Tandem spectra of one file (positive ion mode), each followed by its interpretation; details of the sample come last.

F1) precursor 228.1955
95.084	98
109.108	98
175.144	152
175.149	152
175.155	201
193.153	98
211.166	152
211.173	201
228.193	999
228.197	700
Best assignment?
Tentative composition C13H26NO2+. Retention 4.3 min.

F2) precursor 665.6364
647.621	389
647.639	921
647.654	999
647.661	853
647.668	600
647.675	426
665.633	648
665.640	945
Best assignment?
Reads as inorganic or metal-containing ion. Estimated probability 0.65. Retention 15.0 min.

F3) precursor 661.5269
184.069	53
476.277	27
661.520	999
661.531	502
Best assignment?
The ion is C36H74N2O6P+. Retention 6.8 min.

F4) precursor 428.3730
59.064	30
60.086	30
88.112	61	C5H14N+
428.377	999	C25H50NO4+ precursor
Annotation?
Tentative composition C25H50NO4+. Estimated probability 0.52. Retention 3.6 min.

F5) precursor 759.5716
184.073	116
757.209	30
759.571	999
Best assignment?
Probably PC 34:2, C42H80NO8P, as [M+H]+. What was isolated is the M+1 isotope of that ion. Estimated probability 0.75. Retention 9.5 min.

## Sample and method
Organism: Homo sapiens
Preparation in this study: Plasma lipid extraction; UPLC (ACQUITY H-Class) coupled to TripleTOF 5600 mass spectrometer.
Study design: Plasma lipidomics of women with cervical intraepithelial neoplasia grades 1 and 2/3, cervical cancer, and healthy controls. The study asks how plasma lipids change along progression from normal to precancer to cancer.
Sample: clinical group: cervical cancer; material: plasma
Dataset: Comparable plasma lipid changes in patients with high-grade cervical intraepithelial neoplasia and patients with cervical cancer
Accession: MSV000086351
